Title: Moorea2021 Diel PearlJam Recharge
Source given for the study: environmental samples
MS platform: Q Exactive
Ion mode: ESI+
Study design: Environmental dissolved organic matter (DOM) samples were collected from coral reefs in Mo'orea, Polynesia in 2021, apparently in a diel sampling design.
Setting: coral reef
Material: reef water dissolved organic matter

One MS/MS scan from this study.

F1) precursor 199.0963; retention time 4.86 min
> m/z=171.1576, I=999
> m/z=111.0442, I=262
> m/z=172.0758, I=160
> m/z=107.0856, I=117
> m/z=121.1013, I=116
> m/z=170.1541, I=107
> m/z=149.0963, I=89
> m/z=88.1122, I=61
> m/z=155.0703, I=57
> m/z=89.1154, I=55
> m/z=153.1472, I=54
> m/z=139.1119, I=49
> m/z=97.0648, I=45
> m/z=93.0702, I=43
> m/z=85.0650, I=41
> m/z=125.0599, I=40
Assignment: Composition C10H15O4+; not identified further. A better scan would help confirm this. Some main peaks are unassigned, so the spectrum may be mixed.
